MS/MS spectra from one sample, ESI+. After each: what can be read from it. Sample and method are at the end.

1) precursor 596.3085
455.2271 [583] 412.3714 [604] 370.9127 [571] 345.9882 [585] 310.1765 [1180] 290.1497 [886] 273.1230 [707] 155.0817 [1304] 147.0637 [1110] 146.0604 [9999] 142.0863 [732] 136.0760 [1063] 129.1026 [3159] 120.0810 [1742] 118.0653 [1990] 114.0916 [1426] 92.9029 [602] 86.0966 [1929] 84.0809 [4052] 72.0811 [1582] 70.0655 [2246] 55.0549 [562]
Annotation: Low-mass fragments fit 155.0817 C7H11N2O2+, 142.0863 C7H12NO2+, 136.0760 C8H10NO+, 129.1026 C6H13N2O+, 120.0810 C8H10N+, 118.0653 C8H8N+, 114.0916 C6H12NO+, 86.0966 C5H12N+, 84.0809 C5H10N+, 72.0811 C4H10N+, 70.0655 C4H8N+, 55.0549 C4H7+. Commonly read as 120.0810 (phenylalanine immonium), 86.0966 (leucine or isoleucine immonium), 84.0809 (lysine or pipecolate immonium), though other structures fit. Candidate ion formulas, none certain: C31H42N5O7+ 0.09. tR 191 s.

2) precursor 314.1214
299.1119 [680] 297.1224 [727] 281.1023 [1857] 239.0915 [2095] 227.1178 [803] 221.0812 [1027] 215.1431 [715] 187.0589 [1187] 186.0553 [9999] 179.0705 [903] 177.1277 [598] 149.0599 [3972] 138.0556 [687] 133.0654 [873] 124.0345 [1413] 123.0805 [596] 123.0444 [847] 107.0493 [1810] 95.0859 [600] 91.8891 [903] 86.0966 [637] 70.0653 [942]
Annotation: Low-mass fragments fit 138.0556 C7H8NO2+, 123.0805 C8H11O+, 123.0444 C7H7O2+, 107.0493 C7H7O+, 95.0859 C7H11+, 86.0966 C5H12N+, 70.0653 C4H8N+. Candidate ion formulas, none certain: C18H20NO2S+ 0.26; C12H21NNaO7+ 0.12. tR 197 s.

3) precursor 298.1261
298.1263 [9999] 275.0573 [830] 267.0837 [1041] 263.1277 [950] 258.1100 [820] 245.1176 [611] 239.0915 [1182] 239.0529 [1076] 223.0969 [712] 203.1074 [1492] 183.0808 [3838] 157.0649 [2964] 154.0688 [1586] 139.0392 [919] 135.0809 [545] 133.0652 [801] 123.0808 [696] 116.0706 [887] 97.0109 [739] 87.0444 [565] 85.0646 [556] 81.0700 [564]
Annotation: [M+H]+ of C18H19NOS; best candidate, uncertain: Duloxetine, CNCCC(Oc1cccc2ccccc12)c1cccs1. Class: Naphthalenes. tR 200 s.
Candidates for C18H19NOS [M+H]+, with the chance of each: 56% Duloxetine, CNCCC(Oc1cccc2ccccc12)c1cccs1 | 6% 1-[3-(methylamino)-1-thiophen-2-ylpropyl]naphthalen-2-ol, CNCCC(c1cccs1)c1c(O)ccc2ccccc12 | 6% 4-[3-(methylamino)-1-thiophen-2-ylpropyl]naphthalen-1-ol, CNCCC(c1cccs1)c1ccc(O)c2ccccc12 | 6% 2-[3-(methylamino)-1-thiophen-2-ylpropyl]naphthalen-1-ol, CNCCC(c1cccs1)c1ccc2ccccc2c1O | 26% none of these
Peak formulas, by exact mass: 298.1263: C18H20NOS+ precursor | 267.0837: C17H15OS+ (loss of CH5N) | 239.0529: C15H11OS+ (loss of C3H9N) | 183.0808: C13H11O+ | 157.0649: C11H9O+ | 154.0688: C8H12NS+ | 135.0809: C9H11O+ | 133.0652: C9H9O+ | 123.0808: C8H11O+ | 97.0109: C5H5S+ | 85.0646: C5H9O+ | 81.0700: C6H9+

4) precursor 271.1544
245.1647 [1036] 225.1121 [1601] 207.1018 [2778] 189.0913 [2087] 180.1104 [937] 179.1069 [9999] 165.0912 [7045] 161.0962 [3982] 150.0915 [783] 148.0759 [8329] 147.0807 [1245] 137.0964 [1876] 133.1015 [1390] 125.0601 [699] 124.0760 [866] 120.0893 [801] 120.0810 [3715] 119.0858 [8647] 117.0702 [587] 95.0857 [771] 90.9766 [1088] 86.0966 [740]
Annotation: Losses from the precursor: C2H6O to 225.1121. Low-mass fragments fit 150.0915 C9H12NO+, 137.0964 C9H13O+, 133.1015 C10H13+, 125.0601 C7H9O2+, 124.0760 C7H10NO+, 120.0810 C8H10N+, 119.0858 C9H11+, 95.0857 C7H11+, 86.0966 C5H12N+. Commonly read as 120.0810 (phenylalanine immonium), though other structures fit. tR 214 s.

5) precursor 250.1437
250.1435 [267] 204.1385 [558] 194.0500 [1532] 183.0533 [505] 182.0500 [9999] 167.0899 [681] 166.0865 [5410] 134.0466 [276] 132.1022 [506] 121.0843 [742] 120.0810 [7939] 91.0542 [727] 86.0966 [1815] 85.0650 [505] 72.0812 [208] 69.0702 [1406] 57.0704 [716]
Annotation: The ion is C14H20NO3+. Class: Carboxylic acids and derivatives. tR 223 s.
Peak formulas, by exact mass: 250.1435: C14H20NO3+ precursor | 204.1385: C13H18NO+ (loss of CH2O2) | 166.0865: C9H12NO2+ (loss of C5H8O) | 132.1022: C6H14NO2+ | 120.0810: C8H10N+ | 91.0542: C7H7+ | 86.0966: C5H12N+ | 85.0650: C5H9O+ | 69.0702: C5H9+ | 57.0704: C4H9+

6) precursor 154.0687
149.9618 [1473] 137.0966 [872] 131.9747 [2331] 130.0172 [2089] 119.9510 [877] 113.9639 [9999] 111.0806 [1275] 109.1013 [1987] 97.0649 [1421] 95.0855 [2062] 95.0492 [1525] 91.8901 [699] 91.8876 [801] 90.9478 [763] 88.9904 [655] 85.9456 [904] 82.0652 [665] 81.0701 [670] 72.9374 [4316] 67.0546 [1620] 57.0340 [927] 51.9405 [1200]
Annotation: Low-mass fragments fit 95.0855 C7H11+, 82.0652 C5H8N+, 81.0701 C6H9+, 67.0546 C5H7+. tR 224 s.

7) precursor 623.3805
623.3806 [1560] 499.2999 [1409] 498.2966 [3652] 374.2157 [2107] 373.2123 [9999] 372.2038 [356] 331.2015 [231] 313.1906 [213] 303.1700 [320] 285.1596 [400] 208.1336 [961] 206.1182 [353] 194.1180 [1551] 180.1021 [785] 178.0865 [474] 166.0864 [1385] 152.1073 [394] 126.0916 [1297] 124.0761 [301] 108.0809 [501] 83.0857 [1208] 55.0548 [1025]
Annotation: Ion formula probably C35H51N4O6+. tR 225 s.
Peak formulas, by exact mass: 623.3806: C35H51N4O6+ precursor | 498.2966: C28H40N3O5+ | 373.2123: C21H29N2O4+ | 285.1596: C17H21N2O2+ | 208.1336: C12H18NO2+ | 194.1180: C11H16NO2+ | 180.1021: C10H14NO2+ | 178.0865: C10H12NO2+ | 166.0864: C9H12NO2+ | 126.0916: C7H12NO+ | 108.0809: C7H10N+ | 83.0857: C6H11+ | 55.0548: C4H7+

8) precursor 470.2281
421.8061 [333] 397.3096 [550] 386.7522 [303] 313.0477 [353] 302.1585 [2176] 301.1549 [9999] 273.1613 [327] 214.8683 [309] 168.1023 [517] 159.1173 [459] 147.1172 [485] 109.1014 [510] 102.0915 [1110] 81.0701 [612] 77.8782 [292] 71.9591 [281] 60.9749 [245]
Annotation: Low-mass fragments fit 168.1023 C9H14NO2+, 109.1014 C8H13+, 102.0915 C5H12NO+, 81.0701 C6H9+. tR 227 s.
